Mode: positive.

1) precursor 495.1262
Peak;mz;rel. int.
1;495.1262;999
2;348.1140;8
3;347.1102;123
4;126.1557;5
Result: Tentative composition C24H24NaO10+. RT 309 s.
Peak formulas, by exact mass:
m/z 347.1102 C16H20NaO7+
m/z 495.1262 C24H24NaO10+ precursor

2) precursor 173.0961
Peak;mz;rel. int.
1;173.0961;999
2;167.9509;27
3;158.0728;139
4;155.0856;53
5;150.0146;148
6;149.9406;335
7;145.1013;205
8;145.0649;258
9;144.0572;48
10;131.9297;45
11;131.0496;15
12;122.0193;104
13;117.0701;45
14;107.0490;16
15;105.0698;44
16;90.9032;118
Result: Composition C12H13O+; not identified further. RT 320 s.
Peak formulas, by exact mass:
m/z 105.0698 C8H9+
m/z 107.0490 C7H7O+
m/z 117.0701 C9H9+
m/z 131.0496 C9H7O+
m/z 144.0572 C10H8O+•
m/z 145.0649 C10H9O+
m/z 145.1013 C11H13+
m/z 155.0856 C12H11+
m/z 158.0728 C11H10O+•
m/z 173.0961 C12H13O+ precursor

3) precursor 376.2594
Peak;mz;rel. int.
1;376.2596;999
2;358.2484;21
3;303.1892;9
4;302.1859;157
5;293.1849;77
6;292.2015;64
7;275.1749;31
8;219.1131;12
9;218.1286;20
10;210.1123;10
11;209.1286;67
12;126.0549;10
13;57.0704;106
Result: Likely CC(C)(C)C(=O)Nc1cc(NC(=O)C(C)(C)C)cc(NC(=O)C(C)(C)C)c1 (C21H33N3O3, [M+H]+). RT 321 s.
Ranked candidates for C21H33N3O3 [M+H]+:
CC(C)(C)C(=O)Nc1cc(NC(=O)C(C)(C)C)cc(NC(=O)C(C)(C)C)c1 0.75
something else 0.25
Peak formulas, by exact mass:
m/z 57.0704 C4H9+ from *C(C)(C)C
m/z 126.0549 C6H8NO2+
m/z 209.1286 C11H17N2O2+
m/z 210.1123 C11H16NO3+
m/z 218.1286 C12H16N3O+
m/z 219.1131 C12H15N2O2+
m/z 275.1749 C16H23N2O2+ from *c1cc(NC(=O)C(C)(C)C)cc(NC(=O)C(C)(C)C)c1
m/z 292.2015 C16H26N3O2+ from *Nc1cc(NC(=O)C(C)(C)C)cc(NC(=O)C(C)(C)C)c1
m/z 293.1849 C16H25N2O3+
m/z 302.1859 C17H24N3O2+
m/z 358.2484 C21H32N3O2+
m/z 376.2596 C21H34N3O3+ precursor

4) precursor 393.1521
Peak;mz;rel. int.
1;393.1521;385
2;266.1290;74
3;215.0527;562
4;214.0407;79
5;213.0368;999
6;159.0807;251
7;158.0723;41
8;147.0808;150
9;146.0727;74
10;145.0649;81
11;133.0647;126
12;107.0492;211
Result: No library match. Formula candidates: C18H26NaO8+ 0.67. The first would be C18H26O8 as [M+Na]+. Under C18H26NaO8+: peaks explained: 215.0527 C7H12NaO6+, 213.0368 C7H10NaO6+, 159.0807 C11H11O+, 147.0808 C10H11O+, 145.0649 C10H9O+, 133.0647 C9H9O+, 107.0492 C7H7O+. RT 302 s.

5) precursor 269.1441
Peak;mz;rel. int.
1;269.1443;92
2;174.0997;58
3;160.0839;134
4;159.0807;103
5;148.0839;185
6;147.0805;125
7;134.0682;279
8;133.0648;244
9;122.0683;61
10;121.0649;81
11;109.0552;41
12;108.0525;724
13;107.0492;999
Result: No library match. No formula scored well. RT 322 s.

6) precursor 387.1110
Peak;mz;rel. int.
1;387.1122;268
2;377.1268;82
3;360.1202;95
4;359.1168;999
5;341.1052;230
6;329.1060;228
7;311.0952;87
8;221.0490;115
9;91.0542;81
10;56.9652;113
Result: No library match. No formula scored well. Losses from the precursor: CO to 359.1168, CH2O2 to 341.1052. Fragments with one fitting formula: 91.0542 C7H7+. RT 321 s.

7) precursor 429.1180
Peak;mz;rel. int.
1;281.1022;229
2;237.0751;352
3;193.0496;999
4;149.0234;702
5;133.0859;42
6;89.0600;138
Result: [M+H]+ of C22H20O9; a weak lead is O=C1OCCOCCOC(=O)c2ccccc2C(=O)OCCOC(=O)c2ccccc21 or something close to it. RT 306 s.
Ranked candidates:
O=C1OCCOCCOC(=O)c2ccccc2C(=O)OCCOC(=O)c2ccccc21 as [M+H]+ 0.42
O=C(O)c1ccccc1C(=O)OCCOCCOCCOC(=O)c1ccccc1C(=O)O as [M+H-H2O]+ 0.11
O=C1OCCOCCOC(=O)c2ccc(cc2)C(=O)OCCOC(=O)C2=C=C=C1CC2 as [M+H]+ 0.05
O=C1OCCOCCOC(=O)c2cccc(c2)C(=O)OCCOC(=O)c2cccc1c2 as [M+H]+ 0.03
something else 0.39
Peak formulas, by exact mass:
m/z 89.0600 C4H9O2+
m/z 133.0859 C6H13O3+
m/z 149.0234 C8H5O3+
m/z 193.0496 C10H9O4+
m/z 237.0751 C12H13O5+
m/z 281.1022 C14H17O6+

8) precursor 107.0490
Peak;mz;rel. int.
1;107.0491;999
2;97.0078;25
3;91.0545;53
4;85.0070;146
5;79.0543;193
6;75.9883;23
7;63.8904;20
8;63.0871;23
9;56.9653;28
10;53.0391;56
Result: Tentative composition C7H7O+. May be an in-source fragment. RT 305 s.

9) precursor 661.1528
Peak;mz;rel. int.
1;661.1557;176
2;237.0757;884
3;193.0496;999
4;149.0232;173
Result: C32H30NaO14+; most likely C32H30O14 as [M+Na]+. No structure assigned. RT 297 s.
Ranked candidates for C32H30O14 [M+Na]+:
O=C(OCCO)c1ccc(C(=O)OCCOC(=O)c2ccc(C(=O)OCCOC(=O)c3ccc(C(=O)OCCO)cc3)cc2)cc1 0.46
O=C(OCCO)c1cccc(C(=O)OCCOC(=O)c2ccc(C(=O)OCCOC(=O)c3cccc(C(=O)OCCO)c3)cc2)c1 0.03
something else 0.51
Peak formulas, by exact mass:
m/z 149.0232 C8H5O3+
m/z 193.0496 C10H9O4+
m/z 237.0757 C12H13O5+
m/z 661.1557 C32H30NaO14+ precursor

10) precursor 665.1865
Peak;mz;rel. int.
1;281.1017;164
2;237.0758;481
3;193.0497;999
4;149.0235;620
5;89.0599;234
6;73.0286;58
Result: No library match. Formula candidates: C34H33O14+ 0.70; C22H37N2O21+ 0.23. The first would be C34H32O14 as [M+H]+. Under C34H33O14+: main product ions: 281.1017 C14H17O6+, 237.0758 C12H13O5+, 193.0497 C10H9O4+, 149.0235 C8H5O3+, 89.0599 C4H9O2+, 73.0286 C3H5O2+. RT 299 s.

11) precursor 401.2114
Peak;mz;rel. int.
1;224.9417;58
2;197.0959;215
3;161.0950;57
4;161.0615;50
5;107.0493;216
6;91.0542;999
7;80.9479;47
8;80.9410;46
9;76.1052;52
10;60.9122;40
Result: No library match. No formula scored well. Fragments with one fitting formula: 107.0493 C7H7O+, 91.0542 C7H7+. RT 319 s.

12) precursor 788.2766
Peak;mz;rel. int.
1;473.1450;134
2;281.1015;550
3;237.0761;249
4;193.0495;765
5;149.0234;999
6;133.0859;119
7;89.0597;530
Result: C38H46NO17+; most likely C38H42O17 as [M+NH4]+. No structure assigned. RT 301 s.
Peak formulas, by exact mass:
m/z 89.0597 C4H9O2+
m/z 133.0859 C6H13O3+
m/z 149.0234 C8H5O3+
m/z 193.0495 C10H9O4+
m/z 237.0761 C12H13O5+
m/z 281.1015 C14H17O6+
m/z 473.1450 C24H25O10+

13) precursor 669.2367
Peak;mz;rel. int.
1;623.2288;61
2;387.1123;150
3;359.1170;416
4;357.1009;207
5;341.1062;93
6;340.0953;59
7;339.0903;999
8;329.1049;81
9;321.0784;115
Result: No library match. Formula candidates: C26H41N2O18+ 0.26. RT 320 s.

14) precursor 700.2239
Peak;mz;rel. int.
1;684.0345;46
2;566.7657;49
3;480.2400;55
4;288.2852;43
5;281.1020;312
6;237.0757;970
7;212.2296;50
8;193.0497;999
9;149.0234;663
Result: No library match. Formula candidates: C34H38NO15+ 0.61. The first would be C34H34O15 as [M+NH4]+. Under C34H38NO15+: peaks explained: 480.2400 C28H34NO6+, 281.1020 C14H17O6+, 237.0757 C12H13O5+, 193.0497 C10H9O4+, 149.0234 C8H5O3+. RT 299 s.

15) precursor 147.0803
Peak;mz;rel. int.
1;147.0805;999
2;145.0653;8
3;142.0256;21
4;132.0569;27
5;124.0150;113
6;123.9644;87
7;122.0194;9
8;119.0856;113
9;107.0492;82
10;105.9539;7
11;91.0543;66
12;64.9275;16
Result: Composition C10H11O+; not identified further. RT 321 s.
Ranked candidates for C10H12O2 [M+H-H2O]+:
4-Isopropylbenzoic acid, CC(C)c1ccc(C(=O)O)cc1 0.05
Thymoquinone, CC1=CC(=O)C(C(C)C)=CC1=O 0.03
2,4,6-trimethylbenzoic acid, Cc1cc(C)c(C(=O)O)c(C)c1 0.03
something else 0.89
Peak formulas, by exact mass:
m/z 91.0543 C7H7+
m/z 107.0492 C7H7O+
m/z 119.0856 C9H11+
m/z 132.0569 C9H8O+•
m/z 147.0805 C10H11O+ precursor

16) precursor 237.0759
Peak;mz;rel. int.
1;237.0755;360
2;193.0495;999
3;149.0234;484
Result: C12H13O5+; most likely C12H12O5 as [M+H]+. No structure assigned. RT 303 s.
Ranked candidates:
O=C1OCCOCCOC(=O)c2cccc1c2 as [M+H]+ 0.13
O=C1OCCOCCOC(=O)c2ccc1cc2 as [M+H]+ 0.12
O=C1OCCOCCOC(=O)c2ccccc21 as [M+H]+ 0.08
Bis(2-Hydroxyethyl) terephthalate, O=C(OCCO)c1ccc(C(=O)OCCO)cc1 as [M+H-H2O]+ 0.06
something else 0.61
Peak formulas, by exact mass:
m/z 149.0234 C8H5O3+
m/z 193.0495 C10H9O4+
m/z 237.0755 C12H13O5+ precursor

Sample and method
MS platform: Q Exactive
Study design: Reference standards of bile acids and related lipids were analysed by LC-MS/MS to build a spectral library. Runs are individual standards, standard mixes, blanks and washes, so no biological comparison is designed.
Run type: standard
Method: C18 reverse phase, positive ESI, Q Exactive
Study: ONR Primary Bile acids
MassIVE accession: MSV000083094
